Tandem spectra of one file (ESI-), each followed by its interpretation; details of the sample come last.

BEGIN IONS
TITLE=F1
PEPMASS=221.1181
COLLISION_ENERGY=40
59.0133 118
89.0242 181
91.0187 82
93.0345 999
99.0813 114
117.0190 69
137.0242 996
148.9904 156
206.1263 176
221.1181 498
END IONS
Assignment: Tentatively Hexyl salicylate, CCCCCCOC(=O)c1ccccc1O or a related isomer (C13H18O3, [M-H]-). Class: Benzene and substituted derivatives. Retention time: 3.3 min.
Ranked candidates for C13H18O3 [M-H]-: Hexyl salicylate, CCCCCCOC(=O)c1ccccc1O, p=0.39; something else, p=0.61
Annotated peaks: 59.0133: C2H3O2-; 89.0242: C3H5O3-; 93.0345: C6H5O-; 99.0813: C6H11O-; 137.0242: C7H5O3- (C6H12 lost); 221.1181: C13H17O3- (precursor)

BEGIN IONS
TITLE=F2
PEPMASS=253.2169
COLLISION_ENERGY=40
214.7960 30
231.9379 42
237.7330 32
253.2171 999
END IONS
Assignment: Ion formula probably C16H29O2-. Retention time: 3.4 min.

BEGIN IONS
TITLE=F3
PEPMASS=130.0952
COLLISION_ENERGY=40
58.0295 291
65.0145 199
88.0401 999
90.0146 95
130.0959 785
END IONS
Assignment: Ion formula probably C7H13O2-. The selected precursor is its M+1 isotope peak. Retention time: 3.4 min.

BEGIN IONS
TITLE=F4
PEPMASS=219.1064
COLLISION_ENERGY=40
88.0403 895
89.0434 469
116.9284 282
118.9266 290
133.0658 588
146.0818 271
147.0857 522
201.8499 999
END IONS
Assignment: Ion formula probably C9H16NO5-. The selected precursor is its M+1 isotope peak. The spectrum may be mixed. Retention time: 3.4 min.

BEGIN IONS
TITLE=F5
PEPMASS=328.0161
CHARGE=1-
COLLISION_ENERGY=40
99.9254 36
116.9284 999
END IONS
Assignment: Reads as inorganic or metal-containing ion. Retention time: 3.5 min.

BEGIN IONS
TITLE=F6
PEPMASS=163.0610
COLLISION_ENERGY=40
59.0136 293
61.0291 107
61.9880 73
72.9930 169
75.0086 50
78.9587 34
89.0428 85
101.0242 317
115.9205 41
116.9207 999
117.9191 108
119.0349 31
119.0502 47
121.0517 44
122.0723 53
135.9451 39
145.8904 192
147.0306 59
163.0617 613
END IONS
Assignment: The ion is C6H11O5-. Another ion of the same compound would help confirm this. The spectrum may be mixed. Retention time: 3.5 min.

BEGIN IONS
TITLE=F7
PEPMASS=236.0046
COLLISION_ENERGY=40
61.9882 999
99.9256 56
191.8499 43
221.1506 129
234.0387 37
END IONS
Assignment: Ion formula probably C6H6NO9-. Retention time: 3.5 min.

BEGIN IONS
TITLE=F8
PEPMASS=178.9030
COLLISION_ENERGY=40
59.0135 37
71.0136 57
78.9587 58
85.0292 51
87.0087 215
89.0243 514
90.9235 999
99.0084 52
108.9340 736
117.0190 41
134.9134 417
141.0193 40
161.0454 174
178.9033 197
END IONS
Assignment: Reads as inorganic or metal-containing ion. A better scan would help confirm this. Retention time: 3.5 min.

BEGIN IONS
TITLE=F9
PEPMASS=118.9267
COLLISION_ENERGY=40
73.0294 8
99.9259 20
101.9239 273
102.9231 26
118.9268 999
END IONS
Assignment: Reads as inorganic or metal-containing ion. Retention time: 3.6 min.

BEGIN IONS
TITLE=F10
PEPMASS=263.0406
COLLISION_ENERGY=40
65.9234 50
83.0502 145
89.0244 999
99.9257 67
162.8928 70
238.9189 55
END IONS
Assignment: Ion formula probably C9H11O9-. Retention time: 3.7 min.
Annotated peaks: 83.0502: C5H7O-; 89.0244: C3H5O3-

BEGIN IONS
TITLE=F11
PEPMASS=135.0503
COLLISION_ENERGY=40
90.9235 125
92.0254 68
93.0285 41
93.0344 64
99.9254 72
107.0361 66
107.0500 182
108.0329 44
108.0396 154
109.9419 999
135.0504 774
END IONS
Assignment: Formula: undetermined. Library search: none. The spectrum may be mixed. Retention time: 3.8 min.

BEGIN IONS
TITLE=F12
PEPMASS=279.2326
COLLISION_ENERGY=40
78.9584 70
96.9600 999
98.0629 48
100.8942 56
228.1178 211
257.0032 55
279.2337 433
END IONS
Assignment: Ion formula probably C18H31O2-. Retention time: 3.9 min.

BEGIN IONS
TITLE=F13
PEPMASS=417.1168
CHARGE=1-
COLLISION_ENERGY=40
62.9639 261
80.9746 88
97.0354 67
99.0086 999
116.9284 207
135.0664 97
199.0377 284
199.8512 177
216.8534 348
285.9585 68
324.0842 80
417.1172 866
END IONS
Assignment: Fragments with one fitting formula: 135.0664 C5H11O4-, 99.0086 C4H3O3-. Formula: undetermined. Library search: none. Retention time: 3.9 min.

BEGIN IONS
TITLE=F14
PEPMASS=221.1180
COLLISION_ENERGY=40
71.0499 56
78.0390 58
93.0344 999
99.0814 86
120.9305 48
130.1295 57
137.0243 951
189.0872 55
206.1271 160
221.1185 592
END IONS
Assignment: Tentatively Hexyl salicylate, CCCCCCOC(=O)c1ccccc1O or a related isomer (C13H18O3, [M-H]-). Class: Benzene and substituted derivatives. Retention time: 3.9 min.
Ranked candidates for C13H18O3 [M-H]-: Hexyl salicylate, CCCCCCOC(=O)c1ccccc1O, p=0.39; something else, p=0.61
Annotated peaks: 71.0499: C4H7O-; 93.0344: C6H5O-; 99.0814: C6H11O-; 137.0243: C7H5O3- (C6H12 lost); 221.1185: C13H17O3- (precursor)

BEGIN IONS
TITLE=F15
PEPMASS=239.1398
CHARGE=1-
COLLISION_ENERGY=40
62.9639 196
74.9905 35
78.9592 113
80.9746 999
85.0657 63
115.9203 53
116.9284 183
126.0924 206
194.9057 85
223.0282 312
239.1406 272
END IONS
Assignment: Fragments with one fitting formula: 126.0924 C7H12NO-, 85.0657 C5H9O-. Formula: undetermined. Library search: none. The spectrum may be mixed. Retention time: 4.0 min.

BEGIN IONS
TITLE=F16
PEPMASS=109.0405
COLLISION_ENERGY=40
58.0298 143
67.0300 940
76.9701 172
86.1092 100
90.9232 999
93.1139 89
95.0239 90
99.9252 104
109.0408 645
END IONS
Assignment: The ion is C5H5N2O-. A better scan would help confirm this. Retention time: 4.0 min.

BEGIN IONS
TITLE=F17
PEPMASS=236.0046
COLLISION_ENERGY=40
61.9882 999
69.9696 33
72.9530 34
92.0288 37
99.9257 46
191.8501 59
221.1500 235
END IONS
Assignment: Ion formula probably C6H6NO9-. Retention time: 4.0 min.

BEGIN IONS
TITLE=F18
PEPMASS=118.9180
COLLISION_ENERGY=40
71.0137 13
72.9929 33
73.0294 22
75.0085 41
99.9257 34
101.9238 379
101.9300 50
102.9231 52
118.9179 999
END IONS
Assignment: Reads as inorganic or metal-containing ion. The spectrum may be mixed. Retention time: 4.1 min.

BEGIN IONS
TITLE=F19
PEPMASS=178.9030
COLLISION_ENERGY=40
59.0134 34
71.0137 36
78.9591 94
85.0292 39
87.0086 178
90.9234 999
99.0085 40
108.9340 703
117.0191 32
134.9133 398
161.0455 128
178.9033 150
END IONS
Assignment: Reads as inorganic or metal-containing ion. Retention time: 4.1 min.

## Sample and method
MS platform: Thermo Q Exactive HF-X Orbitrap
Method: data-dependent MS/MS, negative mode
Run type: pooled QC
Run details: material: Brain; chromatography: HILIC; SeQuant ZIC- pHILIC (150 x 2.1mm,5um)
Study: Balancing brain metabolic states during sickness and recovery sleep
